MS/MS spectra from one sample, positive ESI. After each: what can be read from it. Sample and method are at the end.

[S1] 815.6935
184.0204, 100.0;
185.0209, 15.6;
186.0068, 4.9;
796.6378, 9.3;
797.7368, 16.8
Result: Tentative composition C47H94N2O6P+. What was isolated is the M+2 isotope of that ion. It comes off at 23.8 min.

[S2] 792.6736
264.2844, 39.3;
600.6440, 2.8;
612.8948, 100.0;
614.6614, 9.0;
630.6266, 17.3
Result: Tentative composition C48H90NO7+. Some main peaks are unassigned, so the spectrum may be mixed. It comes off at 23.8 min.

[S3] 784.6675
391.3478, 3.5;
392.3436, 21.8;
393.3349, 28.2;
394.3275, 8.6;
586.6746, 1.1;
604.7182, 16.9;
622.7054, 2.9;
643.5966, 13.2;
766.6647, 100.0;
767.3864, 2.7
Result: Tentative composition C46H90NO8+. It comes off at 23.8 min.

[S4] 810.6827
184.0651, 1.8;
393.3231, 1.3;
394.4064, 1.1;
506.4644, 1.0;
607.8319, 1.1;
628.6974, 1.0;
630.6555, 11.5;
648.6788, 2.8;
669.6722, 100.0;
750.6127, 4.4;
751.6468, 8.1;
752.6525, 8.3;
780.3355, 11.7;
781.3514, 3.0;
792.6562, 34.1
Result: Tentative composition C48H92NO8+. This scan alone may not settle the call. It comes off at 24.0 min.

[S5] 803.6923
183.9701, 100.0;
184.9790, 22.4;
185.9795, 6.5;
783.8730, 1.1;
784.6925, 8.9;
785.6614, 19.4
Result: Tentative composition C46H94N2O6P+. What was isolated is the M+2 isotope of that ion. It comes off at 24.1 min.

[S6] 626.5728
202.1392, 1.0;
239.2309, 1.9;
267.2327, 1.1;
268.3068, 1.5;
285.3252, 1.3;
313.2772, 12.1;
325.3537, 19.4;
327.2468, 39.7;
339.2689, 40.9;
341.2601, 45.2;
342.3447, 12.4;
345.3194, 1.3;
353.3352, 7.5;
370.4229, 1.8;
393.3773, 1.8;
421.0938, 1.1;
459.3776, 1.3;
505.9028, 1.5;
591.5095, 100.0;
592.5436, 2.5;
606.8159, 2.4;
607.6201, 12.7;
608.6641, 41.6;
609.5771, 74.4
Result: Tentative composition C38H76NO5+. This scan alone may not settle the call. Some main peaks are unassigned, so the spectrum may be mixed. It comes off at 24.1 min.

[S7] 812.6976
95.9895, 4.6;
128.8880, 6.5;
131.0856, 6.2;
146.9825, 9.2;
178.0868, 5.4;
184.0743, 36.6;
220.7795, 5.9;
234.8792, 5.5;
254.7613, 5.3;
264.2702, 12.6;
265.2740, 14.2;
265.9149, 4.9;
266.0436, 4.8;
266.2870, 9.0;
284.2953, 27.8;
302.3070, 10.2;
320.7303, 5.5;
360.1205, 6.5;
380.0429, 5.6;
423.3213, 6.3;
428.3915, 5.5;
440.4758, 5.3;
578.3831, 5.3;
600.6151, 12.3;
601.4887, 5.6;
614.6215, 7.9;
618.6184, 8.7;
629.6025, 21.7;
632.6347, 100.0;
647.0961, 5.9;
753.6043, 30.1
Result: Losses from the precursor: C6H12O6 to 632.6347. Fragments with one fitting formula: 131.0856 C10H11+. It comes off at 24.1 min.

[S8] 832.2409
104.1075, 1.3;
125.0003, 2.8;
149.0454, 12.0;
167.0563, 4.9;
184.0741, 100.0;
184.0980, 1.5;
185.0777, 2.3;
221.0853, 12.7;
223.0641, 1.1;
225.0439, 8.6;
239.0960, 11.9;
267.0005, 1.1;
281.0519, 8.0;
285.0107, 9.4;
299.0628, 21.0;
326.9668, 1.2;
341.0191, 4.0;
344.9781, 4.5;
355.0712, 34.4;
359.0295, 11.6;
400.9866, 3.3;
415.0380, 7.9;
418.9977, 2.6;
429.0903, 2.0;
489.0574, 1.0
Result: Reads as siloxane background ion. Confidence 0.95. It comes off at 24.1 min.

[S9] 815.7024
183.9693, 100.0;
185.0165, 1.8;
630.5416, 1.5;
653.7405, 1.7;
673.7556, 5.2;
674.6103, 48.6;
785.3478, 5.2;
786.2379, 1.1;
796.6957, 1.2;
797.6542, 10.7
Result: Tentative composition C47H96N2O6P+. Some main peaks are unassigned, so the spectrum may be mixed. It comes off at 24.1 min.

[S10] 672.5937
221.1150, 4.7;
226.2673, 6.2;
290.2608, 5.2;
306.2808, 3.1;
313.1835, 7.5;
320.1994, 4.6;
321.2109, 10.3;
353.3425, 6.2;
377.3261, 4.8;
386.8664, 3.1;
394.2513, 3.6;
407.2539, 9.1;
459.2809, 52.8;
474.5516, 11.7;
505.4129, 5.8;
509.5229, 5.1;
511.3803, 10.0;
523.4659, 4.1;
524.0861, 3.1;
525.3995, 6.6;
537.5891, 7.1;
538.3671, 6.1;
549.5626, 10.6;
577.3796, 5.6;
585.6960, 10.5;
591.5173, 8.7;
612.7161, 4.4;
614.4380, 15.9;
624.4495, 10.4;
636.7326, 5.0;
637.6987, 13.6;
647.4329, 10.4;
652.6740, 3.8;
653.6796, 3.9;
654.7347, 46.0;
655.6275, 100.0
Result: Tentative composition C43H78NO4+. This scan alone may not settle the call. Some main peaks are unassigned, so the spectrum may be mixed. It comes off at 24.2 min.

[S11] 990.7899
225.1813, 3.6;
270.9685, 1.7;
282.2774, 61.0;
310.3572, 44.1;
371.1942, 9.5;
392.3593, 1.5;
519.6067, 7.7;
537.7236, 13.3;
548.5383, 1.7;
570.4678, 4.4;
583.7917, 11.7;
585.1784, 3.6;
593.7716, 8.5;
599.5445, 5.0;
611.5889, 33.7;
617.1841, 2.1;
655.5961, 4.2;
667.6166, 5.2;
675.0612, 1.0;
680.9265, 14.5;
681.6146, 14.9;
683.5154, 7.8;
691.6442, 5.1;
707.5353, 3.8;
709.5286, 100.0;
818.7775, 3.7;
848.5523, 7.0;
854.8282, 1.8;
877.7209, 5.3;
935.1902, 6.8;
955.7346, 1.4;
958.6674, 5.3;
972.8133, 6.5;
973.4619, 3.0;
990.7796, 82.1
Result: Tentative composition C59H109NO8P+. It comes off at 24.3 min.

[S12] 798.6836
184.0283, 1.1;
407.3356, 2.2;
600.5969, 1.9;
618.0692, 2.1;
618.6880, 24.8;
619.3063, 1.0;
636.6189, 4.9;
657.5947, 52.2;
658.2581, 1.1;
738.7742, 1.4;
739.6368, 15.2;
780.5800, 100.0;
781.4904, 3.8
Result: Tentative composition C47H92NO8+. This scan alone may not settle the call. It comes off at 24.3 min.

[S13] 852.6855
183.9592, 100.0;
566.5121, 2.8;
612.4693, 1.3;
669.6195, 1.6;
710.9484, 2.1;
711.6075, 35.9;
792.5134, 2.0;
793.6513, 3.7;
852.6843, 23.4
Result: Tentative composition C50H95NO7P+. This scan alone may not settle the call. Some main peaks are unassigned, so the spectrum may be mixed. It comes off at 24.3 min.

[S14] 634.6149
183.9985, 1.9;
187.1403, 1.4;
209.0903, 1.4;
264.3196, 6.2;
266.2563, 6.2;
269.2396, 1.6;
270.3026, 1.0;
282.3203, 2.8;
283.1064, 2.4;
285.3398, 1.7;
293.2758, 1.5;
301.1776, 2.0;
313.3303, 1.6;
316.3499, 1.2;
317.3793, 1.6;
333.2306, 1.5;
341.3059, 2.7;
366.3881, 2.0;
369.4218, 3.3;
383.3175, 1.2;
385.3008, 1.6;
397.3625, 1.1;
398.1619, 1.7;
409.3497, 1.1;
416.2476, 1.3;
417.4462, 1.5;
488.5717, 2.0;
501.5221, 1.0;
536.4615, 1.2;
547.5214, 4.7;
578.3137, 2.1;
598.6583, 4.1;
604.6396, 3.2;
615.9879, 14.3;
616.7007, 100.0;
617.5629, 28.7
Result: Tentative composition C41H80NO3+. This scan alone may not settle the call. Some main peaks are unassigned, so the spectrum may be mixed. It comes off at 24.3 min.

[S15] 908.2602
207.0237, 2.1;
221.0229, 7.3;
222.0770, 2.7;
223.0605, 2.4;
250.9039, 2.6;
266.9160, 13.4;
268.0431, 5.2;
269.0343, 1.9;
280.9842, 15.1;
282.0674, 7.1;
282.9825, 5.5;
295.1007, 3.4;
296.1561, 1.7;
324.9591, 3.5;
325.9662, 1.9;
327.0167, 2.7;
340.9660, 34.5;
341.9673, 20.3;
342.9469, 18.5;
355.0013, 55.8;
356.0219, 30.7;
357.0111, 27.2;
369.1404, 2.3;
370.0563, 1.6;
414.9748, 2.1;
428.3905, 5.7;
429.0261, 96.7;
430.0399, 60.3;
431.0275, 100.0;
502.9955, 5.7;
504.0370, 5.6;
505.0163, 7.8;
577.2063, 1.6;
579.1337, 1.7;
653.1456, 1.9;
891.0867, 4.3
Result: Reads as siloxane background ion. This scan alone may not settle the call. Confidence 0.93. It comes off at 24.3 min.

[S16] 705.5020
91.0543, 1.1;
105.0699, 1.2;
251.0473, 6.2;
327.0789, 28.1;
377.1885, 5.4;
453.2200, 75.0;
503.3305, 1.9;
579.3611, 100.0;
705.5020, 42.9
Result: Tentative composition C45H70O4P+. Confidence 0.67. It comes off at 24.4 min.
Peak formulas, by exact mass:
- 251.0473: C12H12O4P+
- 327.0789: C18H16O4P+
- 377.1885: C21H30O4P+
- 453.2200: C27H34O4P+
- 579.3611: C36H52O4P+
- 705.5020: C45H70O4P+ (precursor)
Possible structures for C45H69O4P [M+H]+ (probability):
- tris(2-nonylphenyl) phosphate, CCCCCCCCCc1ccccc1OP(=O)(Oc1ccccc1CCCCCCCCC)Oc1ccccc1CCCCCCCCC, p=9%
- tris[2-(7-methyloctyl)phenyl] phosphate, CC(C)CCCCCCc1ccccc1OP(=O)(Oc1ccccc1CCCCCCC(C)C)Oc1ccccc1CCCCCCC(C)C, p=7%
- tris(4-nonylphenyl) phosphate, CCCCCCCCCc1ccc(OP(=O)(Oc2ccc(CCCCCCCCC)cc2)Oc2ccc(CCCCCCCCC)cc2)cc1, p=7%
- CCCCCCC(C)(C)c1ccc(OP(=O)(Oc2ccc(C(C)(C)CCCCCC)cc2)Oc2ccc(C(C)(C)CCCCCC)cc2)cc1 (in silico), p=4%
- none of these, p=73%

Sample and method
Sample origin: Homo sapiens
Instrument: LTQ Orbitrap Velos
Study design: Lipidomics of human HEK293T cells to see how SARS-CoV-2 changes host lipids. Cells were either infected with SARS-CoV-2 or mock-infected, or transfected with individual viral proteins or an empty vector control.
Sample metadata: treatment: SARS-CoV-2 infection (USA-WA1/2020); material: cells; strain: HEK293T-ACE2
Study: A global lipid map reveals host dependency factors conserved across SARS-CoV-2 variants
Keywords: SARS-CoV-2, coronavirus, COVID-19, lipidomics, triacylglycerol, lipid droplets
